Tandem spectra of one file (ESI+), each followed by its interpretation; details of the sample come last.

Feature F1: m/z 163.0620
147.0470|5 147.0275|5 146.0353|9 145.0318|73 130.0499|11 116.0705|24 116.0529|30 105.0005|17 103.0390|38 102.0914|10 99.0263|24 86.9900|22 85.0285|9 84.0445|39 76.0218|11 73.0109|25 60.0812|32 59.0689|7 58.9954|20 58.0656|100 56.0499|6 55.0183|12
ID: Ion formula probably C6H12NO2S+. The selected precursor is its M+1 isotope peak. Estimated probability 0.84. tR 25 s.

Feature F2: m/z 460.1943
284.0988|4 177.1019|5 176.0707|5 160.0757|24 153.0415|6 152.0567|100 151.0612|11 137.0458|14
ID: [M+H]+ of C20H25N7O6; a weak lead is 5-methyltetrahydrofolic acid, CN1c2c(nc(N)[nH]c2=O)NCC1CNc1ccc(C(=O)NC(CCC(=O)O)C(=O)O)cc1 or something close to it. This scan alone may not settle the call. Estimated probability 0.57. tR 27 s.
Peak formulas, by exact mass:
  m/z 284.0988 C10H14N5O5+ (C10H12N2O lost)
  m/z 177.1019 C10H13N2O+
  m/z 176.0707 C10H10NO2+
  m/z 160.0757 C10H10NO+
  m/z 153.0415 C5H5N4O2+
  m/z 152.0567 C5H6N5O+
  m/z 151.0612 C6H7N4O+
  m/z 137.0458 C5H5N4O+
Ranked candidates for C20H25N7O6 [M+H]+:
  5-methyltetrahydrofolic acid, CN1c2c(nc(N)[nH]c2=O)NCC1CNc1ccc(C(=O)NC(CCC(=O)O)C(=O)O)cc1: 0.41
  Nc1nc2c(c(=O)[nH]1)NC(CCNc1ccc(C(=O)NC(CCC(=O)O)C(=O)O)cc1)CN2: 0.03
  NC1NC(=O)C2=C(NCC3CN(c4ccc(C(=O)NC(CCC(=O)O)C(=O)O)cc4)CN23)N1: 0.03
  not listed: 0.53

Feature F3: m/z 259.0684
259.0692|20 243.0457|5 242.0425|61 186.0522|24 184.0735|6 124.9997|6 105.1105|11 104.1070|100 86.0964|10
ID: Ion formula C11H12N2NaO4+; adduct and structure open. This ion alone may not settle the call. tR 29 s.

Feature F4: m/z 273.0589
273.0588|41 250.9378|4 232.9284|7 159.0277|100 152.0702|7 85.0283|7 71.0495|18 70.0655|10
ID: Ion C10H10N4NaO4+, likely [M+Na]+ of C10H10N4O4; structure open. This ion alone may not settle the call. Estimated probability 0.86. tR 31 s.
Peak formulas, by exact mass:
  m/z 273.0588 precursor
  m/z 159.0277 C5H4N4NaO+ (C5H6O3 lost)
  m/z 152.0702 C8H10NO2+ (C2N3NaO2 lost)
  m/z 85.0283 C4H5O2+ (C6H5N4NaO2 lost)
  m/z 71.0495 C4H7O+
  m/z 70.0655 C4H8N+

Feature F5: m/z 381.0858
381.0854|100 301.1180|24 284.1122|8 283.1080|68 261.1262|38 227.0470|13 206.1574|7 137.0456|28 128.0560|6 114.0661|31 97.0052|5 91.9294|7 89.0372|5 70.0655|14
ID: [M+Na]+ of C11H23N2O7PS; best candidate, uncertain: Phosphopantetheine, CC(C)(COP(=O)(O)O)C(O)C(=O)NCCC(=O)NCCS. Estimated probability 0.52. tR 32 s.
Peak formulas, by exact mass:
  m/z 381.0854 precursor
  m/z 283.1080 C11H20N2NaO3S+ (H3PO4 lost)
  m/z 70.0655 C4H8N+
Ranked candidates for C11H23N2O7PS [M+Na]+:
  Phosphopantetheine, CC(C)(COP(=O)(O)O)C(O)C(=O)NCCC(=O)NCCS: 0.52
  not listed: 0.48

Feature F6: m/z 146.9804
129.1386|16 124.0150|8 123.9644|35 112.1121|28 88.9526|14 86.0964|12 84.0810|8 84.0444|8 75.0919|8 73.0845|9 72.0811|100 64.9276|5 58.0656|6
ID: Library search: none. Formula: undetermined. tR 62 s.

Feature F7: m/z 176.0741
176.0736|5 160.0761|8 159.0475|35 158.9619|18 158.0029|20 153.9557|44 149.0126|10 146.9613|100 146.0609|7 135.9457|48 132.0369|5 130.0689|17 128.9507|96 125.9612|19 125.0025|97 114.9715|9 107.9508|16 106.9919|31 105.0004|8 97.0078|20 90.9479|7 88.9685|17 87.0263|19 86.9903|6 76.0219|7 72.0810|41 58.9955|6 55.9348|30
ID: Ion formula probably C7H14NO2S+. This spectrum alone may not be enough to confirm it. Some main peaks are unassigned, so the spectrum may be mixed. tR 66 s.

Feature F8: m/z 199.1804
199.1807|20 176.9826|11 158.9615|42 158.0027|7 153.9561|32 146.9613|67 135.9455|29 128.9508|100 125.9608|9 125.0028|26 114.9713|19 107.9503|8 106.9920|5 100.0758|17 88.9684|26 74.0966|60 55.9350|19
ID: Ion C11H23N2O+, likely [M+H]+ of C11H22N2O; structure open. Some main peaks are unassigned, so the spectrum may be mixed. tR 85 s.
